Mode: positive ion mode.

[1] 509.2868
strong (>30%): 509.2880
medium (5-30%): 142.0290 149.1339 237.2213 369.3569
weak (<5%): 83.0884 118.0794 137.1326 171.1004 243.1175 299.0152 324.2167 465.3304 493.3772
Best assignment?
Ion formula C29H42NaO6+; adduct and structure open. Another ion of the same compound would help confirm this. Retention 558 s.

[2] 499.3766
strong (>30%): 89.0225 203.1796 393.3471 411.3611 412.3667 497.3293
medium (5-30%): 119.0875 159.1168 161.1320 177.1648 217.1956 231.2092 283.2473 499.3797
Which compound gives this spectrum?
Ion formula C32H51O4+; adduct and structure open. This scan alone may not settle the call. Retention 567 s.

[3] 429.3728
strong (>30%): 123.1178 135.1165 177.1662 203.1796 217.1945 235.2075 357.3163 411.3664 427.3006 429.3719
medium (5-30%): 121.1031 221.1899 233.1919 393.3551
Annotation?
Fragments with one fitting formula: 135.1165 C10H15+. Retention 570 s.

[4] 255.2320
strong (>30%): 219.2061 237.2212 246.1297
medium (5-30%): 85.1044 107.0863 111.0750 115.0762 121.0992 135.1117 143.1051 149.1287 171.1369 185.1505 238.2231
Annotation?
Mass differences fit H2O to 237.2212. Retention 554 s.

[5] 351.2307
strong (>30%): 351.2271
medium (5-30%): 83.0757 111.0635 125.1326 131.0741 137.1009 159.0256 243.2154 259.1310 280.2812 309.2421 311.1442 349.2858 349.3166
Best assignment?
Ion formula probably C22H32NaO2+. Another ion of the same compound would help confirm this. Retention 563 s.

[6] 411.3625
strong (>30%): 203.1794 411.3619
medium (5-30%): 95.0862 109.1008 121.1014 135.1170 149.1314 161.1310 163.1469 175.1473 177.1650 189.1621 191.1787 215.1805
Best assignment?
Likely formula C29H46O ([M+H]+, ion C29H47O+). Retention 567 s.
Ranked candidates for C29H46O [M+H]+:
  CC1(C)CCC2CCC3(C)C(=CCC4C5(C)CCC(=O)C(C)(C)C5CCC43C)C2C1: 12%
  something else: 88%
Fragment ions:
  411.3619 precursor
  203.1794 C15H23+
  191.1787 C14H23+
  175.1473 C13H19+
  149.1314 C11H17+
  135.1170 C10H15+
  121.1014 C9H13+
  109.1008 C8H13+
  95.0862 C7H11+

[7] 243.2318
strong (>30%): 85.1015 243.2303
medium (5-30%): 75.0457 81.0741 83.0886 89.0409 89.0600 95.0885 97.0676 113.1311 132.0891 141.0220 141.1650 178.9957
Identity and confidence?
Ion formula C15H31O2+; adduct and structure open. Retention 562 s.

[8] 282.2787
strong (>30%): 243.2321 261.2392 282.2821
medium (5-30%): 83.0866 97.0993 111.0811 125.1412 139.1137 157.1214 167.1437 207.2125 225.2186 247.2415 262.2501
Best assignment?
Mass differences fit H2O + NH3 to 247.2415. Retention 564 s.

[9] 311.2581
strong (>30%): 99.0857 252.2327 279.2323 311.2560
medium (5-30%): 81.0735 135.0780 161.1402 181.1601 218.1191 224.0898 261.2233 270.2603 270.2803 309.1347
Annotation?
Likely formula C19H34O3 ([M+H]+, ion C19H35O3+). Much of the strong signal is not assigned to this ion. Retention 569 s.

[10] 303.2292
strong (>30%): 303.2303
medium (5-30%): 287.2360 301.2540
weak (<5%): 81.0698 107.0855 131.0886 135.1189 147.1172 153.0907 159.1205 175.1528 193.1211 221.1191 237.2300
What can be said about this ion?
Ion formula C18H32NaO2+; adduct and structure open. Another ion of the same compound would help confirm this. Retention 572 s.

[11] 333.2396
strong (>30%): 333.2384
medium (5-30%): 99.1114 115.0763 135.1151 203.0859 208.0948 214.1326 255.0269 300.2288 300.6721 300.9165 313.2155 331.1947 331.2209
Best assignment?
Ion formula C19H34NaO3+; adduct and structure open. Another ion of the same compound would help confirm this. Retention 566 s.

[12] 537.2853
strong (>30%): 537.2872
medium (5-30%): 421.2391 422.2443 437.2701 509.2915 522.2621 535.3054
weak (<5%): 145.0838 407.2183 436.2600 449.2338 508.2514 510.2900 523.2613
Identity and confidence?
Likely formula C33H36N4O3 ([M+H]+, ion C33H37N4O3+). Class: Tetrapyrroles and derivatives. Retention 559 s.
Fragment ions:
  537.2872 precursor
  522.2621 C32H34N4O3+•
  509.2915 C32H37N4O2+ (loss of CO)
  449.2338 C29H29N4O+ (loss of C4H8O2)
  437.2701 C29H33N4+ (loss of C4H4O3)
  422.2443 C25H32N3O3+ (loss of C8H5N)
  421.2391 C28H29N4+ (loss of C5H8O3)

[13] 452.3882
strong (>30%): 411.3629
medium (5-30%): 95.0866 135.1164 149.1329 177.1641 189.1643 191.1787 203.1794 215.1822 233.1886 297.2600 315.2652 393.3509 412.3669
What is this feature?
Ion formula probably C31H50NO+. Another ion of the same compound would help confirm this. Retention 571 s.
Fragment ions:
  411.3629 C29H47O+ (loss of C2H3N)
  393.3509 C29H45+ (loss of C2H5NO)
  203.1794 C15H23+
  191.1787 C14H23+
  189.1643 C14H21+
  177.1641 C13H21+
  149.1329 C11H17+
  135.1164 C10H15+

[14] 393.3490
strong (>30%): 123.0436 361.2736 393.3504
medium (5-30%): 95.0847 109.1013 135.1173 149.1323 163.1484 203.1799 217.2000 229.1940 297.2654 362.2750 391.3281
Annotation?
Fragments with one fitting formula: 163.1484 C12H19+, 149.1323 C11H17+, 135.1173 C10H15+, 123.0436 C7H7O2+, 109.1013 C8H13+. Retention 569 s.

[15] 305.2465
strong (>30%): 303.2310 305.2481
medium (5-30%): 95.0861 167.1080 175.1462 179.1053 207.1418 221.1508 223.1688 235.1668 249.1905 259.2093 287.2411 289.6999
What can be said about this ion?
Ion formula probably C20H33O2+. Retention 571 s.

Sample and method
Source: Mus musculus
Instrument: maXis
Sample: treatment: saline control; material: cecum
Study: CalTech murine model autism study
